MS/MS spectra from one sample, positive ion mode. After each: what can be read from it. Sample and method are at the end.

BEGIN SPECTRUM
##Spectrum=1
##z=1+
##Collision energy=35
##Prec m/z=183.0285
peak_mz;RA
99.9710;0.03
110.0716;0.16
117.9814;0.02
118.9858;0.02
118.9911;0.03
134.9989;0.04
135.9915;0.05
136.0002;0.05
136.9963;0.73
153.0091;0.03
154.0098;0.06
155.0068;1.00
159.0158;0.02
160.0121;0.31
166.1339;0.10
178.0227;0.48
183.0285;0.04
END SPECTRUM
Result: Unassigned. Eluted at 14.9 min.

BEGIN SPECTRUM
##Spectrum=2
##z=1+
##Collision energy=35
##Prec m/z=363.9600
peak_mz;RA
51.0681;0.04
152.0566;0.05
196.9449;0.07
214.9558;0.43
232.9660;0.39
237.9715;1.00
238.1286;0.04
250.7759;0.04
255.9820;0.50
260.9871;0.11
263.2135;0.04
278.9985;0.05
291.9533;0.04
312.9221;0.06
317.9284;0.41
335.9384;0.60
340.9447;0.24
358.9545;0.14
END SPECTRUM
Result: Likely inorganic or metal-containing ion. Eluted at 15.0 min.

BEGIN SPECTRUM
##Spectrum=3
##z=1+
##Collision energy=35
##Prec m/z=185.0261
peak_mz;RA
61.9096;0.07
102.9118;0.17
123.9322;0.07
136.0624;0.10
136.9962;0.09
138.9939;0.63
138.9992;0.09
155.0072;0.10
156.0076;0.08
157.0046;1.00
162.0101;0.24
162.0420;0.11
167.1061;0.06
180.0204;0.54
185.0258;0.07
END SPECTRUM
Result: Not annotated. Eluted at 16.3 min.

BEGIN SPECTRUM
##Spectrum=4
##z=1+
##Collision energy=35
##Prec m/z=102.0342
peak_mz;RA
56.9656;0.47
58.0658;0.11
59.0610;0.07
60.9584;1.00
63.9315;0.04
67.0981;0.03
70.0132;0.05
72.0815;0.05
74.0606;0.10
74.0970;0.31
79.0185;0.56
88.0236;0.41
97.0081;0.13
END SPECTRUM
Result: Unknown. Eluted at 16.5 min.

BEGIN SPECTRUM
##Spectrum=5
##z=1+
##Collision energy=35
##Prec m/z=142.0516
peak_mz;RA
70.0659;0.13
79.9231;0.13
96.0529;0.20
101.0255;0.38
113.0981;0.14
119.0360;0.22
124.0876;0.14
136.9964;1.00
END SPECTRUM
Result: Unknown. Eluted at 17.2 min.

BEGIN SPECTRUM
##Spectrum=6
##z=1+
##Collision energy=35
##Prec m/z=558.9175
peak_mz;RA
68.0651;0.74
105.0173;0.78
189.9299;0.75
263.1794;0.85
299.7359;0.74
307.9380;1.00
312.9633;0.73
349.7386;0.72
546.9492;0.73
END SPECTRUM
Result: Likely inorganic or metal-containing ion. Eluted at 17.5 min.

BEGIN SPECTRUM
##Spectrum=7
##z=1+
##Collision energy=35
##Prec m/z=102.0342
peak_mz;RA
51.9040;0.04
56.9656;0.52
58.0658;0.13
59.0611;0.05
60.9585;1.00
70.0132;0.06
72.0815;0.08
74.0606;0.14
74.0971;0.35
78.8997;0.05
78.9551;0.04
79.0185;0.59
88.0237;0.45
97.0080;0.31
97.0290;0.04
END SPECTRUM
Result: Unknown. Eluted at 17.7 min.

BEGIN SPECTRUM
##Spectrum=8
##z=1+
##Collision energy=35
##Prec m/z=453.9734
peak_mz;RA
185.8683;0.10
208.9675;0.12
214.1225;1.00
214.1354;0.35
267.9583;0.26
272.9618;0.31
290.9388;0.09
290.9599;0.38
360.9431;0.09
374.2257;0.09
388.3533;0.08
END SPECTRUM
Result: Likely inorganic or metal-containing ion. A better scan would help confirm this. Eluted at 18.7 min.

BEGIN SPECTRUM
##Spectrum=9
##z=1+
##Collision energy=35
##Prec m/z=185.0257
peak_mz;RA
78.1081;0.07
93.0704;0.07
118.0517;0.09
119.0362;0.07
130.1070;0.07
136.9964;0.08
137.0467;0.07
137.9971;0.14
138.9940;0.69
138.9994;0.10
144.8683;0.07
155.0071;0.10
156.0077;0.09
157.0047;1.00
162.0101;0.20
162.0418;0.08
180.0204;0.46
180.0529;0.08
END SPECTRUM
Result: Fragments with one fitting formula: 93.0704 C7H9+. Eluted at 19.7 min.

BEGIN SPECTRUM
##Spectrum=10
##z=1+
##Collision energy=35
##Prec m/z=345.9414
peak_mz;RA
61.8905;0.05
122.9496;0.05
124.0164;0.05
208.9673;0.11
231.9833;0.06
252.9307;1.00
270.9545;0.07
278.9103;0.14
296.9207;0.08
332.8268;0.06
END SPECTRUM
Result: Likely inorganic or metal-containing ion. Eluted at 19.7 min.

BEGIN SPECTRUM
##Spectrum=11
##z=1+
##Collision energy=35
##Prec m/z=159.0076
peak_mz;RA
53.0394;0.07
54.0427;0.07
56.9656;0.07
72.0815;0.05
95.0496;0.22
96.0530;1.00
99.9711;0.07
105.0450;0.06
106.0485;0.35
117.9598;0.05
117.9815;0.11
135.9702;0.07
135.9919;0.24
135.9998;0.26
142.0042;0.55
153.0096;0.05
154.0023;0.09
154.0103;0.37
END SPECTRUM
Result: Not annotated. The spectrum may be mixed. Eluted at 20.3 min.

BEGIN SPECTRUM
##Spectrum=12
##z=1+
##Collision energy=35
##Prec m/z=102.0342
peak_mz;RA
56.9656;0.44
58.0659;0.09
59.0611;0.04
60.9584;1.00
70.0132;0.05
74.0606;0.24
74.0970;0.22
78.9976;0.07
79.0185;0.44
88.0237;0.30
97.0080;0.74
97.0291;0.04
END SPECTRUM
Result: Not annotated. Eluted at 20.3 min.

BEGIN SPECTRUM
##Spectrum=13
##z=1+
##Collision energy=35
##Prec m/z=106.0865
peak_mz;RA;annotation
58.0657;0.09;C3H8N+ (loss of CH4O2)
58.0705;0.09;
64.9554;0.23;
70.0660;0.48;C4H8N+ (loss of 2 H2O)
77.9437;0.12;
81.9384;0.09;
82.9394;0.09;
86.9416;0.12;
88.0763;0.95;C4H10NO+ (loss of H2O)
96.8839;0.10;
106.0867;1.00;C4H12NO2+ precursor
END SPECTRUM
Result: Tentatively Diethanolamine, OCCNCCO (C4H11NO2, [M+H]+). A better scan would help confirm this. Eluted at 20.8 min.
Possible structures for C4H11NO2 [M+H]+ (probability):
Diethanolamine, OCCNCCO 64%
none of these 36%

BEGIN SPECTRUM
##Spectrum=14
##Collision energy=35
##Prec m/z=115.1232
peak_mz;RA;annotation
55.0550;0.09;C4H7+ (loss of C2H8N2)
72.0815;1.00;C4H10N+ (loss of C2H5N)
98.0969;0.07;C6H12N+ (loss of NH3)
115.1233;0.07;C6H15N2+ precursor
END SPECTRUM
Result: Ion C6H15N2+, likely [M+H]+ of C6H14N2; structure open. Eluted at 21.3 min.
Possible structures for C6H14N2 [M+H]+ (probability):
2,4,5-trimethylimidazolidine, CC1NC(C)C(C)N1 5%
2-methyl-1,3-diazepane, CC1NCCCCN1 4%
N'-ethenylbutane-1,4-diamine, C=CNCCCCN 4%
2-(aziridin-1-yl)-2-methylpropan-1-amine, CC(C)(CN)N1CC1 3%
none of these 84%

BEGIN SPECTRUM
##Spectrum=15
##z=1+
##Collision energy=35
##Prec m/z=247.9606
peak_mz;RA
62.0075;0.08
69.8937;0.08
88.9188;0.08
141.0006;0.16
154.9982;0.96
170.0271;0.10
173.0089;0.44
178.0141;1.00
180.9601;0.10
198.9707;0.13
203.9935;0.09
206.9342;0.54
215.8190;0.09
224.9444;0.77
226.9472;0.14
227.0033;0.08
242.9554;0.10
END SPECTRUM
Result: Likely inorganic or metal-containing ion. A better scan would help confirm this. Eluted at 21.9 min.

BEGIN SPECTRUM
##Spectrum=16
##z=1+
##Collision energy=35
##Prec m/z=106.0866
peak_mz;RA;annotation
64.9278;0.12;
64.9554;0.28;
70.0658;0.44;C4H8N+ (loss of 2 H2O)
72.8792;0.16;
72.9019;0.10;
74.9399;0.11;
76.0346;0.10;
88.0762;1.00;C4H10NO+ (loss of H2O)
97.9412;0.11;
106.0867;0.93;C4H12NO2+ precursor
END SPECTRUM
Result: [M+H]+ of C4H11NO2, probably Diethanolamine, OCCNCCO. Likely class: Organonitrogen compounds. A better scan would help confirm this. Eluted at 22.1 min.
Possible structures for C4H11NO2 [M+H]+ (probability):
Diethanolamine, OCCNCCO 81%
none of these 19%

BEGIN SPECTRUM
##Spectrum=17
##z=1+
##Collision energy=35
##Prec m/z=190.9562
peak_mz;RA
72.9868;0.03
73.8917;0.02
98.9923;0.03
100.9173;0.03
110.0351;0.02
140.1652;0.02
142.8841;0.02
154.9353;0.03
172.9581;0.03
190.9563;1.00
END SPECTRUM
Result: Likely inorganic or metal-containing ion. Eluted at 23.0 min.

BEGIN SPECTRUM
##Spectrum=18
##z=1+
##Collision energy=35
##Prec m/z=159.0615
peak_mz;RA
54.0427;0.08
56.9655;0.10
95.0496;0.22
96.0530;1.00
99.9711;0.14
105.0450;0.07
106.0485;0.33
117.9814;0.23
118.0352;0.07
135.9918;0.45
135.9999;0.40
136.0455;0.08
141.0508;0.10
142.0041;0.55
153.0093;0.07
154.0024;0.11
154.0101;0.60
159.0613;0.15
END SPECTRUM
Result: Reads as magnesium adduct ion (MgC4H11N2O3+). The spectrum may be mixed. Eluted at 23.5 min.

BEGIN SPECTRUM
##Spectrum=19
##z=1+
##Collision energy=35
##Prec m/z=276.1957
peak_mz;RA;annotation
57.0707;0.13;C4H9+
68.9174;0.05;
75.9018;0.06;
85.0681;0.05;
111.8938;0.05;
149.0493;0.05;
161.0963;0.06;C11H13O+
177.1276;0.14;C12H17O+ (loss of C5H9NO)
190.9565;0.06;
208.9670;0.10;
217.1590;0.07;C15H21O+ (loss of C2H5NO)
226.9422;0.06;
233.1901;0.11;C16H25O+ (loss of HNCO)
234.1853;1.00;C15H24NO+ (loss of C2H2O)
252.9782;0.06;
267.9597;0.05;
270.9430;0.09;
276.1953;0.29;C17H26NO2+ precursor
END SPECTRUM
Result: Ion formula C17H26NO2+; adduct and structure open. A better scan would help confirm this. Eluted at 23.5 min.

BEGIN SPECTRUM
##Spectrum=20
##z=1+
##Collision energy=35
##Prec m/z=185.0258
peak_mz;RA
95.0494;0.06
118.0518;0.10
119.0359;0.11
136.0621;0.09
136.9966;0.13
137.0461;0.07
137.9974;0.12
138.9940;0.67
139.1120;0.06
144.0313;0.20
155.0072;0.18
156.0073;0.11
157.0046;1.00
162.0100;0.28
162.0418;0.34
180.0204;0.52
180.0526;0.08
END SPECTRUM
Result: Fragments with one fitting formula: 95.0494 C6H7O+. Eluted at 23.8 min.

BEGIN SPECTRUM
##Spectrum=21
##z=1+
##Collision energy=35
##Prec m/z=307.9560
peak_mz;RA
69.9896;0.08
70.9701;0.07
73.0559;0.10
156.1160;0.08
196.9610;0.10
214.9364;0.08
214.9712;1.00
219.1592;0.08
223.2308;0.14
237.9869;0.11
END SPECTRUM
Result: Likely inorganic or metal-containing ion. Eluted at 24.0 min.

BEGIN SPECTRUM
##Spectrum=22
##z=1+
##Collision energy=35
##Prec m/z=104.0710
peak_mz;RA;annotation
58.0659;1.00;C3H8N+ (loss of CH2O2)
60.9584;0.09;
61.0404;0.13;
62.0607;0.17;C2H8NO+ (loss of C2H2O)
66.8971;0.07;
72.9880;0.10;
73.0228;0.08;
81.0338;0.13;
86.0605;0.37;C4H8NO+ (loss of H2O)
104.0710;0.60;C4H10NO2+ precursor
END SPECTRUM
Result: Tentatively 3-aminoisobutanoic acid, CC(CN)C(=O)O (C4H9NO2, [M+H]+). A better scan would help confirm this. Eluted at 24.1 min.
Possible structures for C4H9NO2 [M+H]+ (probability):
3-aminoisobutanoic acid, CC(CN)C(=O)O 66%
none of these 34%

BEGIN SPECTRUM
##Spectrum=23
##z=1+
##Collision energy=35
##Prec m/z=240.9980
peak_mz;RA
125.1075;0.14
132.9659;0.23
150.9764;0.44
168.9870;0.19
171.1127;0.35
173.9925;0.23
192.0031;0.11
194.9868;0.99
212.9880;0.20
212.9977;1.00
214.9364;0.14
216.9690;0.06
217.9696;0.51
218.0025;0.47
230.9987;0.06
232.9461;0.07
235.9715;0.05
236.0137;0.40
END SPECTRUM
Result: Unassigned. Eluted at 24.1 min.

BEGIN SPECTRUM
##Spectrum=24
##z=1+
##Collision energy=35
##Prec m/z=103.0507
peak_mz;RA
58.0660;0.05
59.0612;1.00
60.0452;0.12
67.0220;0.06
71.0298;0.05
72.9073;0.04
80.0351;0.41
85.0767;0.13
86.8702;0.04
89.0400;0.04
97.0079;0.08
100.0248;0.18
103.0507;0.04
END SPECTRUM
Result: Losses from the precursor: HNCO to 60.0452, CO2 to 59.0612. Eluted at 24.2 min.

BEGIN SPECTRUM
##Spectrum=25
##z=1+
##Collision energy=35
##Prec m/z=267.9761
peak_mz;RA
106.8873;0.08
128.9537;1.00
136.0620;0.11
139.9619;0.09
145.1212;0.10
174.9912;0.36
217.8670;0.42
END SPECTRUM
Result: Likely inorganic or metal-containing ion. Eluted at 24.2 min.

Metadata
MS platform: Q Exactive
Sample: method: HILIC positive mode DDA; run type: pooled QC; material: Marine particulate matter; chromatography: HILIC; SeQuant ZIC- pHILIC (150 x 2.1mm,5um)
Data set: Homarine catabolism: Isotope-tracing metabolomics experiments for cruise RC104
